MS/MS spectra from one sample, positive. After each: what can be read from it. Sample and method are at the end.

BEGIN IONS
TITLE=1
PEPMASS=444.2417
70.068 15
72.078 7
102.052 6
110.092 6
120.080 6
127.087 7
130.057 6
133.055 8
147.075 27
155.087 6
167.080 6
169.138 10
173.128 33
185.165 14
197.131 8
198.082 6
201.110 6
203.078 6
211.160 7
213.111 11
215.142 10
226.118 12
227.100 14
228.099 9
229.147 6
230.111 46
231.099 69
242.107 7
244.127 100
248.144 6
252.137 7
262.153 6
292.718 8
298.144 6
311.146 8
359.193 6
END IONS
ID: Best ion formula, uncertain: C25H34NO6+. This spectrum alone may not be enough to confirm it. tR 117 s.
Assigned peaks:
298.144 = C18H20NO3+
252.137 = C17H18NO+
248.144 = C18H18N+
231.099 = C14H15O3+
215.142 = C15H19O+
213.111 = C11H17O4+
201.110 = C10H17O4+
197.131 = C15H17+
155.087 = C12H11+

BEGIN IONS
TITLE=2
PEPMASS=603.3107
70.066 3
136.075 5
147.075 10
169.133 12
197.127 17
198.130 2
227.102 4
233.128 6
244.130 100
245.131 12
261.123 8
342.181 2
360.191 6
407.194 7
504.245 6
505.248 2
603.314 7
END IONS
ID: Likely CC(C)C(N)C(=O)N1CCCC1C(=O)NC(Cc1ccc(O)cc1)C(=O)N1CCCC1C(=O)NC(CCC(N)=O)C(=O)O or a close isomer (C29H42N6O8, [M+H]+). Likely class: Polypeptides. tR 129 s.
Assigned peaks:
603.314 = precursor
504.245 = C24H34N5O7+ (loss of C5H9NO)
261.123 = C14H17N2O3+
244.130 = C10H18N3O4+
233.128 = C13H17N2O2+
169.133 = C9H17N2O+
147.075 = C5H11N2O3+
136.075 = C8H10NO+
Candidates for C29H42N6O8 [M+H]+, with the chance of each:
CC(C)C(N)C(=O)N1CCCC1C(=O)NC(Cc1ccc(O)cc1)C(=O)N1CCCC1C(=O)NC(CCC(N)=O)C(=O)O (0.80)
something else (0.20)

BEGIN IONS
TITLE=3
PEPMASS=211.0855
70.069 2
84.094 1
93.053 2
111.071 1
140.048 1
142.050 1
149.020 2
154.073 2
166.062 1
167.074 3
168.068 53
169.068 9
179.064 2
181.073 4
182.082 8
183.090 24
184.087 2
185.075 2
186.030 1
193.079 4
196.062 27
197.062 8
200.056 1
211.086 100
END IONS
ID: Best ion formula, uncertain: C13H11N2O+. This scan alone may not settle the call. tR 110 s.
Assigned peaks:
211.086 = precursor
183.090 = C12H11N2+ (loss of CO)
Candidates, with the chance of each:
Pyocyanin, C[n+]1c2ccccc2nc2c([O-])cccc21 as [M+H]+ (0.33)
C[n+]1c2ccccc2nc2cc(O)ccc21 as [M]+ (0.04)
something else (0.63)

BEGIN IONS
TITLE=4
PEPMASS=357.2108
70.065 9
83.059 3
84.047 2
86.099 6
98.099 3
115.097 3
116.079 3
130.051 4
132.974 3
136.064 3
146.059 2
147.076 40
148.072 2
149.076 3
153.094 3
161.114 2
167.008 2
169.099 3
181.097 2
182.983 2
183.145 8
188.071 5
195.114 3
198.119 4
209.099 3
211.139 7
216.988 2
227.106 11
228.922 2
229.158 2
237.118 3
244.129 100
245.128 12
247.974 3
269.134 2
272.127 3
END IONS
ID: Tentatively Ile-Pro-Gln, CCC(C)C(N)C(=O)N1CCCC1C(=O)NC(CCC(N)=O)C(=O)O or a related isomer (C16H28N4O5, [M+H]+). tR 106 s.
Assigned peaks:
245.128 = C14H17N2O2+
244.129 = C10H18N3O4+
211.139 = C6H19N4O4+
188.071 = C11H10NO2+
147.076 = C5H11N2O3+
70.065 = C4H8N+
Candidates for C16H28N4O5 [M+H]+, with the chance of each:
Ile-Pro-Gln, CCC(C)C(N)C(=O)N1CCCC1C(=O)NC(CCC(N)=O)C(=O)O (0.38)
Leu-Pro-Gln, CC(C)CC(N)C(=O)N1CCCC1C(=O)NC(CCC(N)=O)C(=O)O (0.20)
something else (0.42)

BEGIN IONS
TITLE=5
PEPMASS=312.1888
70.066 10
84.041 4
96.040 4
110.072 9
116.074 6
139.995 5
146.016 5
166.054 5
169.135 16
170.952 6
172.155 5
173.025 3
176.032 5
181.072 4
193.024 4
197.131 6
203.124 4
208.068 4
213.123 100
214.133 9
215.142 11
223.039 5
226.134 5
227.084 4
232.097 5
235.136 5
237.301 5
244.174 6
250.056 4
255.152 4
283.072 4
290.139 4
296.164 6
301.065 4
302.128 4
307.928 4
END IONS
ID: Likely Val-pro-pro, CC(C)C(N)C(=O)N1CCCC1C(=O)N1CCCC1C(=O)O or a close isomer (C15H25N3O4, [M+H]+). tR 110 s.
Assigned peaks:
296.164 = C14H22N3O4+ (loss of CH4)
226.134 = C14H16N3+ (loss of CH10O4)
214.133 = C13H16N3+ (loss of C2H10O4)
213.123 = C10H17N2O3+ (loss of C5H9NO)
197.131 = C10H17N2O2+
169.135 = C9H17N2O+
110.072 = C5H8N3+
70.066 = C4H8N+
Candidates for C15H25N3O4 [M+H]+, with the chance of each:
Val-pro-pro, CC(C)C(N)C(=O)N1CCCC1C(=O)N1CCCC1C(=O)O (0.82)
something else (0.18)

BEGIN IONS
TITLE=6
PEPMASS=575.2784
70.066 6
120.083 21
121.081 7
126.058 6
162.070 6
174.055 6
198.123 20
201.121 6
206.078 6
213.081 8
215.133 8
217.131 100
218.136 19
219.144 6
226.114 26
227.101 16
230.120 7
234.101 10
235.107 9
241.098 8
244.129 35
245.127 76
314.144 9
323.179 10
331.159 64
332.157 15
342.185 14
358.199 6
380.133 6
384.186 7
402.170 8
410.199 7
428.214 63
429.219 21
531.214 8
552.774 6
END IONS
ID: Best ion formula, uncertain: C27H39N6O8+. This scan alone may not settle the call. tR 119 s.
Assigned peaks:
531.214 = C24H31N6O8+ (loss of C3H8)
384.186 = C16H26N5O6+
380.133 = C18H22NO8+
314.144 = C12H20N5O5+
244.129 = C10H18N3O4+
241.098 = C14H13N2O2+
235.107 = C12H15N2O3+
230.120 = C14H16NO2+
226.114 = C5H16N5O5+
219.144 = C8H19N4O3+
213.081 = C4H13N4O6+
206.078 = C6H12N3O5+
198.123 = C9H16N3O2+
174.055 = C10H8NO2+
70.066 = C4H8N+
Candidates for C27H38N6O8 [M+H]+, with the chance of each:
NC(=O)CCC(NC(=O)C1CCCN1C(=O)C1CCCN1C(=O)C(N)Cc1ccccc1)C(=O)NC(CO)C(=O)O (0.41)
something else (0.59)

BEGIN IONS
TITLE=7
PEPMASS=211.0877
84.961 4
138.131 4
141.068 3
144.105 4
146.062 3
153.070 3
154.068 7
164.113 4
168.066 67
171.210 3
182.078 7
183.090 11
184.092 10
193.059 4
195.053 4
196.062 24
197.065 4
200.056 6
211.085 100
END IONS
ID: Tentatively Pyocyanin, C[n+]1c2ccccc2nc2c([O-])cccc21 (C13H10N2O, [M+H]+). This scan alone may not settle the call. tR 105 s.
Assigned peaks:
211.085 = precursor
195.053 = C12H7N2O+ (loss of CH4)
183.090 = C12H11N2+ (loss of CO)
153.070 = C12H9+ (loss of CH2N2O)
Candidates, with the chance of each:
Pyocyanin, C[n+]1c2ccccc2nc2c([O-])cccc21 as [M+H]+ (0.66)
C[n+]1c2ccccc2nc2cc(O)ccc21 as [M]+ (0.07)
something else (0.27)

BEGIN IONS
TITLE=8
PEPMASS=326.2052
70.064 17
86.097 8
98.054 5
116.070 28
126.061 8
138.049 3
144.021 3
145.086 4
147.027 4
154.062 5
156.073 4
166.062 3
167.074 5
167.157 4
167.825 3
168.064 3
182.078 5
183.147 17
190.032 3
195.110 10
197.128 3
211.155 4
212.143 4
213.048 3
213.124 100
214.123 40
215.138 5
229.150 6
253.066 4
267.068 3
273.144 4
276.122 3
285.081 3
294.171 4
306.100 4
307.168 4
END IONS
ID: Tentatively Ile-Pro-Pro, CCC(C)C(N)C(=O)N1CCCC1C(=O)N1CCCC1C(=O)O or a related isomer (C16H27N3O4, [M+H]+). tR 108 s.
Assigned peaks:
215.138 = C10H19N2O3+
214.123 = C14H16NO+
213.124 = C10H17N2O3+
154.062 = C6H8N3O2+
116.070 = C5H10NO2+
86.097 = C5H12N+
70.064 = C4H8N+
Candidates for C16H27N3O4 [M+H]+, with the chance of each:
Ile-Pro-Pro, CCC(C)C(N)C(=O)N1CCCC1C(=O)N1CCCC1C(=O)O (0.37)
Leu-Pro-Pro, CC(C)CC(N)C(=O)N1CCCC1C(=O)N1CCCC1C(=O)O (0.30)
something else (0.33)

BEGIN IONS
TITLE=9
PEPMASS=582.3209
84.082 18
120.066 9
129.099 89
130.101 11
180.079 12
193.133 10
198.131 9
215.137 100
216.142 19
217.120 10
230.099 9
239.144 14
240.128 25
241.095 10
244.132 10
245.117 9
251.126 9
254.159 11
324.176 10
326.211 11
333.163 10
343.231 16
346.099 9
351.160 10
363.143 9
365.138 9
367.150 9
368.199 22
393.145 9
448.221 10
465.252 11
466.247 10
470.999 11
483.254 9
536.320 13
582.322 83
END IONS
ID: Ion C26H44N7O8+, likely [M+H]+ of C26H43N7O8; structure open. This scan alone may not settle the call. tR 112 s.
Assigned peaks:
582.322 = precursor
536.320 = C25H42N7O6+ (loss of CH2O2)
483.254 = C21H35N6O7+ (loss of C5H9NO)
448.221 = C21H30N5O6+
367.150 = C17H23N2O7+
351.160 = C11H23N6O7+
346.099 = C11H16N5O8+
333.163 = C14H25N2O7+
240.128 = C6H18N5O5+
193.133 = C11H17N2O+
120.066 = C4H10NO3+
84.082 = C5H10N+

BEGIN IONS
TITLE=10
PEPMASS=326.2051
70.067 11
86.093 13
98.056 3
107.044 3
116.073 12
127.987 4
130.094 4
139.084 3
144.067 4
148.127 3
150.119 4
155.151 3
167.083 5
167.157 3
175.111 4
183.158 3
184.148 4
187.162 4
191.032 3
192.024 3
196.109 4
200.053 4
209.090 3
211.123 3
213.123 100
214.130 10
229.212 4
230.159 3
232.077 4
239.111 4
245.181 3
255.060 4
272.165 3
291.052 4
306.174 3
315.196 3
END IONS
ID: Best ion formula, uncertain: C16H28N3O4+. This scan alone may not settle the call. tR 106 s.
Assigned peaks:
213.123 = C10H17N2O3+
167.083 = C8H11N2O2+
144.067 = C6H10NO3+
70.067 = C4H8N+
Candidates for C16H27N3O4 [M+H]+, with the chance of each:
Ile-Pro-Pro, CCC(C)C(N)C(=O)N1CCCC1C(=O)N1CCCC1C(=O)O (0.21)
Leu-Pro-Pro, CC(C)CC(N)C(=O)N1CCCC1C(=O)N1CCCC1C(=O)O (0.19)
something else (0.60)

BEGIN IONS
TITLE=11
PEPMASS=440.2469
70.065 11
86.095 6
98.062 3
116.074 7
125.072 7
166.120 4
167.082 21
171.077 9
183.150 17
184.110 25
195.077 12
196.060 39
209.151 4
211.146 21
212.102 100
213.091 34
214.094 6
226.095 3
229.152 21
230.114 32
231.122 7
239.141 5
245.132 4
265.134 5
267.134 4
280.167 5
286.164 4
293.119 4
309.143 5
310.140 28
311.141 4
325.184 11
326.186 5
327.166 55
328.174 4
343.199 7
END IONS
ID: Best ion formula, uncertain: C26H34NO5+. May be an in-source fragment. tR 125 s.
Assigned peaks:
239.141 = C17H19O+
231.122 = C11H19O5+
213.091 = C14H13O2+
211.146 = C16H19+
196.060 = C9H10NO4+
86.095 = C5H12N+
70.065 = C4H8N+

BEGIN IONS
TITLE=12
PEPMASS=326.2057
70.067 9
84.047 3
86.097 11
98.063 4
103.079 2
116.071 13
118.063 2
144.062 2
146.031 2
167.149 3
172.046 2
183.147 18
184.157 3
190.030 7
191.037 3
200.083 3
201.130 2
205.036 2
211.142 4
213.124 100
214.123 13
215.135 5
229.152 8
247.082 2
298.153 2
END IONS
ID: Tentatively Ile-Pro-Pro, CCC(C)C(N)C(=O)N1CCCC1C(=O)N1CCCC1C(=O)O or a related isomer (C16H27N3O4, [M+H]+). tR 125 s.
Assigned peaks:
214.123 = C14H16NO+
213.124 = C10H17N2O3+
211.142 = C11H19N2O2+
116.071 = C5H10NO2+
86.097 = C5H12N+
Candidates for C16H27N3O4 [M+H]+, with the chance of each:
Ile-Pro-Pro, CCC(C)C(N)C(=O)N1CCCC1C(=O)N1CCCC1C(=O)O (0.37)
Leu-Pro-Pro, CC(C)CC(N)C(=O)N1CCCC1C(=O)N1CCCC1C(=O)O (0.30)
something else (0.33)

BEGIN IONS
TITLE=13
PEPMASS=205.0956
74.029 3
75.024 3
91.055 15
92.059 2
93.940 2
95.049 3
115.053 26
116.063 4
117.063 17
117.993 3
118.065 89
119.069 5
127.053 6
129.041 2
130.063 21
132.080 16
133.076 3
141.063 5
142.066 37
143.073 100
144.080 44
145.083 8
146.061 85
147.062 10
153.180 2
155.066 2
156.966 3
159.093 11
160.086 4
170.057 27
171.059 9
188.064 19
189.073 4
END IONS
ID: Likely Tryptophan, NC(Cc1c[nH]c2ccccc12)C(=O)O (C11H12N2O2, [M+H]+). tR 104 s.
Assigned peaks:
159.093 = C10H11N2+ tryptophan immonium
146.061 = C9H8NO+ (loss of C2H5NO)
144.080 = C10H10N+ (loss of CH3NO2)
142.066 = C10H8N+ (loss of CH5NO2)
132.080 = C9H10N+ (*Cc1c[nH]c2ccccc12)
127.053 = C10H7+ (loss of CH6N2O2)
118.065 = C8H8N+ (*c1c[nH]c2ccccc12)
115.053 = C9H7+ (loss of C2H6N2O2)
91.055 = C7H7+
Candidates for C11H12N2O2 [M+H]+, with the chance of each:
Tryptophan, NC(Cc1c[nH]c2ccccc12)C(=O)O (0.70)
something else (0.30)

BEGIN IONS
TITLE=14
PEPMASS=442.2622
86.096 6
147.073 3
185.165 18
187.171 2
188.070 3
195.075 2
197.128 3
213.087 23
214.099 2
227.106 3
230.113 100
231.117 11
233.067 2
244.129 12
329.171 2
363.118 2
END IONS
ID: Ion C20H36N5O6+, likely [M+H]+ of C20H35N5O6; structure open. tR 110 s.
Assigned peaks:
244.129 = C10H18N3O4+
230.113 = C9H16N3O4+
213.087 = C9H13N2O4+
185.165 = C10H21N2O+
86.096 = C5H12N+
Candidates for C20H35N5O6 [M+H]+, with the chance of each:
CCC(C)C(N)C(=O)NC(C(=O)N1CCCC1C(=O)NC(CC(N)=O)C(=O)O)C(C)C (in silico) (0.10)
CC(C)CC(N)C(=O)NC(C(=O)N1CCCC1C(=O)NC(CC(N)=O)C(=O)O)C(C)C (in silico) (0.05)
something else (0.85)

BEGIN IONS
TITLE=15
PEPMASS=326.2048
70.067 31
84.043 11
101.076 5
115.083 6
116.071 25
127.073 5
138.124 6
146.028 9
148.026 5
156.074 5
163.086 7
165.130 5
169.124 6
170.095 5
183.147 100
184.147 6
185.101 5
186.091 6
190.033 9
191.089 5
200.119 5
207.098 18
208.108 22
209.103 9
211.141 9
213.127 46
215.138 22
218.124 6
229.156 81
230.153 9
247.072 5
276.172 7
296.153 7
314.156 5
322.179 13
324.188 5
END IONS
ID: Best ion formula, uncertain: C16H28N3O4+. tR 129 s.
Assigned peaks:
276.172 = C15H22N3O2+ (loss of CH6O2)
229.156 = C11H21N2O3+ (loss of C5H7NO)
215.138 = C10H19N2O3+
213.127 = C15H17O+
208.108 = C10H14N3O2+
183.147 = C10H19N2O+
170.095 = C12H12N+
169.124 = C10H17O2+
163.086 = C9H11N2O+
116.071 = C5H10NO2+
84.043 = C4H6NO+
70.067 = C4H8N+
Candidates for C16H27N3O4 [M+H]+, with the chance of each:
Ile-Pro-Pro, CCC(C)C(N)C(=O)N1CCCC1C(=O)N1CCCC1C(=O)O (0.22)
Leu-Pro-Pro, CC(C)CC(N)C(=O)N1CCCC1C(=O)N1CCCC1C(=O)O (0.08)
Pro-Leu-Pro, CC(C)CC(NC(=O)C1CCCN1)C(=O)N1CCCC1C(=O)O (0.08)
Pro-Ile-Pro, CCC(C)C(NC(=O)C1CCCN1)C(=O)N1CCCC1C(=O)O (0.07)
something else (0.55)

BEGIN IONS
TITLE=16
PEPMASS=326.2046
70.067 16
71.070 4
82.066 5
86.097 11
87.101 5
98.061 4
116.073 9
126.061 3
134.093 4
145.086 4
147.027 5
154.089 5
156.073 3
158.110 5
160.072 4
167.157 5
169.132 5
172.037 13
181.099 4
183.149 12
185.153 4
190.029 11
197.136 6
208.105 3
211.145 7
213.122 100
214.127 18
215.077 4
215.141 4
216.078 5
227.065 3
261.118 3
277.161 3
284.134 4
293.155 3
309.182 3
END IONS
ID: Best ion formula, uncertain: C16H28N3O4+. tR 116 s.
Assigned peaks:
213.122 = C10H17N2O3+
211.145 = C11H19N2O2+
185.153 = C11H21O2+
183.149 = C10H19N2O+
172.037 = C10H6NO2+
169.132 = C9H17N2O+
160.072 = C5H10N3O3+
145.086 = C7H13O3+
98.061 = C5H8NO+
86.097 = C5H12N+
82.066 = C5H8N+
Candidates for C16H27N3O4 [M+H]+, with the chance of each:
Ile-Pro-Pro, CCC(C)C(N)C(=O)N1CCCC1C(=O)N1CCCC1C(=O)O (0.31)
Leu-Pro-Pro, CC(C)CC(N)C(=O)N1CCCC1C(=O)N1CCCC1C(=O)O (0.23)
something else (0.46)

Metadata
Organism or sample type: Pseudomonas aeruginosa
Mass spectrometer: microTOF LC
Preparation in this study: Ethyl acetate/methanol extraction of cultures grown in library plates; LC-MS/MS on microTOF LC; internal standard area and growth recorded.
Strain: PA14
Genotype: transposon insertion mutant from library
Extract: ethyl acetate/methanol
Study: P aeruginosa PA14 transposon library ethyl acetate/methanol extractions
Keywords: proteomics
